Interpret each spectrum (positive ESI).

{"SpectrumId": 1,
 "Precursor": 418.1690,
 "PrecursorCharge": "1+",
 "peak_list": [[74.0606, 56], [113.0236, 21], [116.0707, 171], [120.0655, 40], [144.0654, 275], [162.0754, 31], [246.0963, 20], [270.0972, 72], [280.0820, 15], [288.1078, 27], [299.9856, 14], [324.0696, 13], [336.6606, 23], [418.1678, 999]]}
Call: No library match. No formula scored well. By mass alone: 144.0654 C6H10NO3+, 120.0655 C4H10NO3+, 116.0707 C5H10NO2+, 113.0236 C5H5O3+, 74.0606 C3H8NO+. RT = 155 s

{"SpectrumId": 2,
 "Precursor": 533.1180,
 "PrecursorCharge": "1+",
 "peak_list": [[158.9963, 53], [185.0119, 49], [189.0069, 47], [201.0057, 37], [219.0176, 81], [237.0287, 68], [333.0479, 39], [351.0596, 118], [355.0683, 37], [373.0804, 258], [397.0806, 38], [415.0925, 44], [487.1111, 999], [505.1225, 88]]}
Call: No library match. Ranked ion formulas (unconfirmed): C19H25N4O12S+ 0.36. RT = 205 s

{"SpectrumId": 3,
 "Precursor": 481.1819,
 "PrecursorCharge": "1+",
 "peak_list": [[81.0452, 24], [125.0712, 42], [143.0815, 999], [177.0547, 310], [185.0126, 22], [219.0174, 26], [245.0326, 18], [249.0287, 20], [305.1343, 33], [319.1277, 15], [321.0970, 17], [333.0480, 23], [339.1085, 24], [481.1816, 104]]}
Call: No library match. Ranked ion formulas (unconfirmed): C22H29N2O10+ 0.39. By mass alone: 143.0815 C6H11N2O2+. RT = 221 s

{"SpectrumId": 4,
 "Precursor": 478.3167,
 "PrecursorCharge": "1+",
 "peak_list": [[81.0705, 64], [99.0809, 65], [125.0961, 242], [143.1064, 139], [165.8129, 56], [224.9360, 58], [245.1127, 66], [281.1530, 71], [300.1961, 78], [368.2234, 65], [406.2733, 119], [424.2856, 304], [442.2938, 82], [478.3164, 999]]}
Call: Best ion formula, uncertain: C27H44NO6+. RT = 224 s.
Fragment ions: m/z 81.0705 C6H9+; m/z 99.0809 C6H11O+; m/z 125.0961 C8H13O+; m/z 143.1064 C8H15O2+; m/z 300.1961 C19H26NO2+; m/z 406.2733 C27H36NO2+ (loss of H8O4); m/z 424.2856 C27H38NO3+ (loss of 3 H2O); m/z 442.2938 C27H40NO4+ (loss of 2 H2O); m/z 478.3164 C27H44NO6+ (precursor)

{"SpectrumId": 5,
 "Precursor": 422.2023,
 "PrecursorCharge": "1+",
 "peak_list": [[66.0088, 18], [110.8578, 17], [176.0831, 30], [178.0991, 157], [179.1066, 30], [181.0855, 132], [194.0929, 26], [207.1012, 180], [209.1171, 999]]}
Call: Ion C18H32NO10+, likely [M+NH4]+ of C18H28O10; structure open. This scan alone may not settle the call. RT = 224 s.
Fragment ions: m/z 178.0991 C11H14O2+•; m/z 181.0855 C10H13O3+; m/z 207.1012 C12H15O3+; m/z 209.1171 C12H17O3+

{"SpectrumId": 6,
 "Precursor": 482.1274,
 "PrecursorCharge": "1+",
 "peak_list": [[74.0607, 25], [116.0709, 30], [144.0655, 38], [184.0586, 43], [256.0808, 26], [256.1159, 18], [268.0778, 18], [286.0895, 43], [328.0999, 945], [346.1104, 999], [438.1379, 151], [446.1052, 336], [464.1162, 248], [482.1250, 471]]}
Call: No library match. Ranked ion formulas (unconfirmed): C19H25NNaO12+ 0.82; C25H24NO7S+ 0.17. If right, neutral C19H25NO12, [M+Na]+. Assuming C19H25NNaO12+: assigned ions: 464.1162 C19H23NNaO11+, 438.1379 C18H25NNaO10+, 346.1104 C12H21NNaO9+, 328.0999 C12H19NNaO8+, 286.0895 C10H17NNaO7+, 184.0586 C6H11NNaO4+. Mass differences fit H2O to 464.1162, 2 H2O to 446.1052, CO2 to 438.1379. RT = 234 s

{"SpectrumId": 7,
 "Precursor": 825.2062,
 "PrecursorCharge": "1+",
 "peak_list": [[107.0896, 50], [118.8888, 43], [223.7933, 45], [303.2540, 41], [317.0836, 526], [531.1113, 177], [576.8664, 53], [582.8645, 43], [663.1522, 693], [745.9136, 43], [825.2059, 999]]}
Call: Ion C34H42NaO22+, likely [M+Na]+ of C34H42O22; structure open. Class: Flavonoids. RT = 235 s.
Fragment ions: m/z 317.0836 C11H18NaO9+; m/z 663.1522 C28H32NaO17+; m/z 825.2059 C34H42NaO22+ (precursor)

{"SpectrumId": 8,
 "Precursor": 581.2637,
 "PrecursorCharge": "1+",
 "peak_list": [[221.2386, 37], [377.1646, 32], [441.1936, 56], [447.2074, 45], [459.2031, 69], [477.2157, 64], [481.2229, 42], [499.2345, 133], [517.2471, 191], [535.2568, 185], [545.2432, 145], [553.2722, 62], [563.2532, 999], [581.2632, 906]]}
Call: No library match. Ranked ion formulas (unconfirmed): C27H41N4O8S+ 0.16. Mass differences fit H2O to 563.2532, 2 H2O to 545.2432, CH2O2 to 535.2568, CH2O2 + H2O to 517.2471. RT = 238 s

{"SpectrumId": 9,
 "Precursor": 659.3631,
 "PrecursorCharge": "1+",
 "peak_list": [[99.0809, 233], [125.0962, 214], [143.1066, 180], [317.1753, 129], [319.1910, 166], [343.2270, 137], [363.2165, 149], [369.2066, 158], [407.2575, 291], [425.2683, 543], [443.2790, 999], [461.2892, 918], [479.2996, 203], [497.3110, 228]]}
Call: Ion C33H55O13+, likely [M+H]+ of C33H54O13; structure open. RT = 247 s.
Fragment ions: m/z 99.0809 C6H11O+; m/z 125.0962 C8H13O+; m/z 143.1066 C8H15O2+; m/z 317.1753 C19H25O4+; m/z 319.1910 C19H27O4+; m/z 343.2270 C22H31O3+; m/z 363.2165 C21H31O5+; m/z 461.2892 C27H41O6+; m/z 479.2996 C27H43O7+; m/z 497.3110 C27H45O8+

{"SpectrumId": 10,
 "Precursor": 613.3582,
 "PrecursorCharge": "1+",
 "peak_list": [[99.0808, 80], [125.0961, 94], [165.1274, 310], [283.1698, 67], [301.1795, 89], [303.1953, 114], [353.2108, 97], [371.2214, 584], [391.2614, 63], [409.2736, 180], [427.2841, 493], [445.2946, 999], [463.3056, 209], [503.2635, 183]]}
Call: Ion C32H53O11+, likely [M+H]+ of C32H52O11; structure open. RT = 251 s.
Chance of each structure for C32H52O11 [M+H]+: CC(C)(O)CCC(OC1OCC(O)C(O)C1O)C(C)(O)C1CCC2(O)C3=CC(=O)C4CC(O)C(O)CC4(C)C3CCC12C, p=0.13; not listed, p=0.87
Fragment ions: m/z 99.0808 C6H11O+; m/z 125.0961 C8H13O+; m/z 165.1274 C11H17O+; m/z 283.1698 C19H23O2+; m/z 301.1795 C19H25O3+; m/z 303.1953 C19H27O3+; m/z 445.2946 C27H41O5+; m/z 463.3056 C27H43O6+

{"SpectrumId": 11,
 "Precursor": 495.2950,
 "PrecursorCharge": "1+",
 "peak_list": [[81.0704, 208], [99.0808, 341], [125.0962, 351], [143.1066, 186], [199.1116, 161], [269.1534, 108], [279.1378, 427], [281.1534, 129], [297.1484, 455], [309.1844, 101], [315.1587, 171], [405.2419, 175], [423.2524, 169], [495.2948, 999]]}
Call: Ion C27H43O8+, likely [M+H]+ of C27H42O8; structure open. Class: Steroids and steroid derivatives. RT = 256 s.
Fragment ions: m/z 81.0704 C6H9+; m/z 99.0808 C6H11O+; m/z 125.0962 C8H13O+; m/z 143.1066 C8H15O2+; m/z 199.1116 C14H15O+; m/z 269.1534 C18H21O2+; m/z 405.2419 C27H33O3+ (loss of H10O5); m/z 423.2524 C27H35O4+ (loss of H8O4); m/z 495.2948 C27H43O8+ (precursor)

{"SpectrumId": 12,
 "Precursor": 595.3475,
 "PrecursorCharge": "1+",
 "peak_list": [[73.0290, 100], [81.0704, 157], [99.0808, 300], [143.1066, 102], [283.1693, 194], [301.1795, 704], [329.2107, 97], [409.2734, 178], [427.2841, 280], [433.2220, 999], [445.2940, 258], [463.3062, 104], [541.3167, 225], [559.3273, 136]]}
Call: [M+H-H2O]+ of C32H52O11; a weak lead is CC(C)(O)CCC(O)C(C)(O)C1CCC2(O)C3=CC(=O)C4CC(OC5OCC(O)C(O)C5O)C(O)CC4(C)C3CCC12C or something close to it. Class: Steroids and steroid derivatives. RT = 258 s.
Chance of each structure for C32H52O11 [M+H-H2O]+: CC(C)(O)CCC(O)C(C)(O)C1CCC2(O)C3=CC(=O)C4CC(OC5OCC(O)C(O)C5O)C(O)CC4(C)C3CCC12C, p=0.13; not listed, p=0.87
Fragment ions: m/z 73.0290 C3H5O2+; m/z 81.0704 C6H9+; m/z 99.0808 C6H11O+; m/z 143.1066 C8H15O2+; m/z 283.1693 C19H23O2+; m/z 301.1795 C19H25O3+; m/z 329.2107 C21H29O3+; m/z 427.2841 C27H39O4+; m/z 433.2220 C24H33O7+; m/z 445.2940 C27H41O5+; m/z 463.3062 C27H43O6+; m/z 541.3167 C32H45O7+ (loss of 3 H2O); m/z 559.3273 C32H47O8+ (loss of 2 H2O)

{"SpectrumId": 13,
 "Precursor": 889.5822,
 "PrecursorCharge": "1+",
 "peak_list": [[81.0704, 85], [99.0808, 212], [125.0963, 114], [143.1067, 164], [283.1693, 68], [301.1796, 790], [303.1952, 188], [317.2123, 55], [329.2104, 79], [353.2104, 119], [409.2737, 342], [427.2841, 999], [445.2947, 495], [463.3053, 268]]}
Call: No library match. No formula scored well. By mass alone: 125.0963 C8H13O+, 99.0808 C6H11O+, 81.0704 C6H9+. RT = 264 s

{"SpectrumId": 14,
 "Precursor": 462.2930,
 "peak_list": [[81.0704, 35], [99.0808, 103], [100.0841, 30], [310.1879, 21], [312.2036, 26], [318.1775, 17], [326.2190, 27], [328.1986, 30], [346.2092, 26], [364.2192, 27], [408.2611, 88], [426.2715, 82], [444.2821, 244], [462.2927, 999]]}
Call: Composition C27H41O6+; not identified further. What was isolated is the M+1 isotope of that ion. RT = 265 s

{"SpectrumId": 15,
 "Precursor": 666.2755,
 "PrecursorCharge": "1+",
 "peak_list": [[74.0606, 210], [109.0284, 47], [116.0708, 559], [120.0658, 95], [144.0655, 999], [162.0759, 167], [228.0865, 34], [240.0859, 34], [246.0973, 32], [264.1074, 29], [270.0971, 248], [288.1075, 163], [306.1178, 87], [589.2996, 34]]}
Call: Best ion formula, uncertain: C32H44NO14+. This ion alone may not settle the call. RT = 272 s.
Fragment ions: m/z 74.0606 C3H8NO+; m/z 109.0284 C6H5O2+; m/z 116.0708 C5H10NO2+; m/z 120.0658 C4H10NO3+; m/z 144.0655 C6H10NO3+; m/z 162.0759 C6H12NO4+; m/z 270.0971 C12H16NO6+; m/z 288.1075 C12H18NO7+; m/z 306.1178 C12H20NO8+

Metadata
Species: Atriplex canescens
Acquired on: Orbitrap Fusion
Study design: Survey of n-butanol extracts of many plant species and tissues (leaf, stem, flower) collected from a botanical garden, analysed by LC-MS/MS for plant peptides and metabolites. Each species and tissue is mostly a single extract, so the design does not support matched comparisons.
Material: leaf
Setting: botanical garden, adult live plants
Data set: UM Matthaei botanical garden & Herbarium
